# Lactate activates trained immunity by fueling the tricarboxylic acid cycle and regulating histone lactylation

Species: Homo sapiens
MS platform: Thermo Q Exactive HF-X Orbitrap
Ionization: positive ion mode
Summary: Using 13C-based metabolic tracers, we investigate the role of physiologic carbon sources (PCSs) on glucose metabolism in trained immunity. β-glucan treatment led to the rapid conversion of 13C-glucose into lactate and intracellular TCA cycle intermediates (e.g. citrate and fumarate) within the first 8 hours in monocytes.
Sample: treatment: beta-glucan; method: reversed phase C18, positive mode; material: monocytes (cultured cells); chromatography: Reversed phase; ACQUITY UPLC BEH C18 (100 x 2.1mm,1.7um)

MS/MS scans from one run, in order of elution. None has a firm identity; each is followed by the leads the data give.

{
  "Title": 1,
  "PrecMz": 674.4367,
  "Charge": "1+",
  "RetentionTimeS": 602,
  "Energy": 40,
  "ms2": [[184.073,100],[86.096,28,"C5H12N+"],[125.000,19],[674.438,12,"precursor"],[104.107,5,"C5H14NO+"],[60.081,5,"C3H10N+"]]
}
Tentative composition C35H65NO9P+. Class: Glycerophospholipids. (p = 0.90)

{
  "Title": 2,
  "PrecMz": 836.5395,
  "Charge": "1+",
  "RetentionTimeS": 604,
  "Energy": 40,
  "ms2": [[184.073,100],[86.096,16,"C5H12N+"],[125.000,11],[836.537,7,"precursor"],[777.463,7],[651.534,6],[653.473,5,"C34H70O9P+"],[653.546,3]]
}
C46H79NO10P+; most likely C46H78NO10P as [M+H]+. No structure assigned. Class: Glycerophospholipids. This scan alone may not settle the call. (p = 0.91)

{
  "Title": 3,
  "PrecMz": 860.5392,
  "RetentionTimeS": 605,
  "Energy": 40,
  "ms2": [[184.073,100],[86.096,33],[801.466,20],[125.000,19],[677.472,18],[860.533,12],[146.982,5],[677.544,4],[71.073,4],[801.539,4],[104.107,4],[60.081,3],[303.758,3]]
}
Mass differences fit C3H9N to 801.466. By mass alone: 86.096 C5H12N+.

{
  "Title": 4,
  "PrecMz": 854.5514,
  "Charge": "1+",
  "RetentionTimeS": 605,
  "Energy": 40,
  "ms2": [[184.073,100],[86.096,23,"C5H12N+"],[125.000,17],[854.553,9,"precursor"],[98.984,3],[60.081,3]]
}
Tentatively the lipid PC 38:6;O3 (C46H80NO11P, [M+H]+). (p = 0.64)

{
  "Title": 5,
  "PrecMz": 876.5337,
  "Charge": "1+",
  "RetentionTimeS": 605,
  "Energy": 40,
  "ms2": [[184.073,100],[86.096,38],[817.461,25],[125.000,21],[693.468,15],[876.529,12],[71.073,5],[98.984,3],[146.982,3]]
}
Mass differences fit C3H9N to 817.461. By mass alone: 86.096 C5H12N+.

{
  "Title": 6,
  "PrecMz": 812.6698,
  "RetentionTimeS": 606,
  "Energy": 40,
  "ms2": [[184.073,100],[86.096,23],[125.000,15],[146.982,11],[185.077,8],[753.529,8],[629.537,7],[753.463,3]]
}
Likely the lipid SM 42:3;O2 (C47H91N2O6P, [M+H]+). What was isolated is the M+1 isotope of that ion. (p = 0.84) The spectrum may be mixed.

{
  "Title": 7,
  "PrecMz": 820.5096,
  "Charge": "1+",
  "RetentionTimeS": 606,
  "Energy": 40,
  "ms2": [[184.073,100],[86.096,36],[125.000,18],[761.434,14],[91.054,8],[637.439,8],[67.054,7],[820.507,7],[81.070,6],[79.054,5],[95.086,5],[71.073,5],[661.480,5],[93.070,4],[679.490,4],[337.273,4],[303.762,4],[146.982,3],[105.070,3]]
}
By mass alone: 91.054 C7H7+, 86.096 C5H12N+, 81.070 C6H9+, 79.054 C6H7+, 67.054 C5H7+.

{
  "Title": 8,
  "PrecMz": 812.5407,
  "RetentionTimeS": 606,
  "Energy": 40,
  "ms2": [[184.073,100],[86.096,26,"C5H12N+"],[125.000,16],[146.982,11,"C2H5NaO4P+"],[753.529,8],[185.077,6],[629.537,6],[753.463,4]]
}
Tentative composition C42H80NNaO10P+. Class: Glycerophospholipids. Another ion of the same compound would help confirm this. (p = 0.82) The spectrum may be mixed.

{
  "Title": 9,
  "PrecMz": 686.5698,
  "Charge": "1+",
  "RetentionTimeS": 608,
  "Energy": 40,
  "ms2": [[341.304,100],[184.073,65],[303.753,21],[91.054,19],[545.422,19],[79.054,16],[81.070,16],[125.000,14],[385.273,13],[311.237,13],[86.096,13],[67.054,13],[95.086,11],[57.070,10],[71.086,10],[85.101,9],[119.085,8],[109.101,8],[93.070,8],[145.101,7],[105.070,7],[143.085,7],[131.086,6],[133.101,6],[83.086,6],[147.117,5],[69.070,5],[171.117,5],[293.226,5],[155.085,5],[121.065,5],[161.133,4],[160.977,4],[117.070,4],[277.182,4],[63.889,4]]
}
By mass alone: 171.117 C13H15+, 147.117 C11H15+, 145.101 C11H13+, 143.085 C11H11+, 133.101 C10H13+, 131.086 C10H11+, 119.085 C9H11+, 109.101 C8H13+, 105.070 C8H9+, 95.086 C7H11+, 93.070 C7H9+, 91.054 C7H7+, 86.096 C5H12N+, 85.101 C6H13+, 83.086 C6H11+, 81.070 C6H9+, 79.054 C6H7+, 71.086 C5H11+, 69.070 C5H9+, 67.054 C5H7+, 57.070 C4H9+.

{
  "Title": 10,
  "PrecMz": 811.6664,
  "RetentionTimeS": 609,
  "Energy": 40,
  "ms2": [[184.073,100],[86.096,18,"C5H12N+"],[125.000,11],[146.982,10],[752.526,9],[628.535,8]]
}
Likely the lipid SM 42:3;O2 (C47H91N2O6P, [M+H]+). (p = 0.76) The spectrum may be mixed.

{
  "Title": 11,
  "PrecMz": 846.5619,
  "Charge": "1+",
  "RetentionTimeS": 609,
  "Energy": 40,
  "ms2": [[184.073,100],[86.096,23,"C5H12N+"],[125.000,20],[828.552,4,"C48H79NO8P+ loss of H2O"],[60.081,4]]
}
Tentatively the lipid PC 40:7;O2 (C48H82NO10P, [M+H-H2O]+). (p = 0.67)

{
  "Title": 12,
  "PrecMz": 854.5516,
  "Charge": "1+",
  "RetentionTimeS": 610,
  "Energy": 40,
  "ms2": [[184.073,100],[86.096,25,"C5H12N+"],[125.000,18],[854.550,6,"precursor"],[60.081,4,"C3H10N+"],[71.073,3]]
}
Tentatively the lipid PC 38:6;O3 (C46H80NO11P, [M+H]+). (p = 0.64)

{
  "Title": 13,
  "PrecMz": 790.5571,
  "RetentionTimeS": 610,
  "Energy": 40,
  "ms2": [[184.073,100],[86.096,23,"C5H12N+"],[125.000,18],[185.077,8],[60.081,4]]
}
Tentatively the lipid PC 34:2;O2 (C42H80NO10P, [M+H]+). (p = 0.63)

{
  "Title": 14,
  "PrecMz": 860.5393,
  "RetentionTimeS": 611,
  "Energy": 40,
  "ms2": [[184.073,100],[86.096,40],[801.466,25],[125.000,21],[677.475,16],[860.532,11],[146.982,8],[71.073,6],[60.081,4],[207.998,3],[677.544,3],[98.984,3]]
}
Mass differences fit C3H9N to 801.466. By mass alone: 86.096 C5H12N+.

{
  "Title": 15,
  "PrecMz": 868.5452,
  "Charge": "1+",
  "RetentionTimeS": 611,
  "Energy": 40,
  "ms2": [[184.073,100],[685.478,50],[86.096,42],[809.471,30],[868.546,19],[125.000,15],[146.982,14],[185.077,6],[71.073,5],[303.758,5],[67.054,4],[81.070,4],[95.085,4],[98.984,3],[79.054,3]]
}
Mass differences fit C3H9N to 809.471. By mass alone: 86.096 C5H12N+.
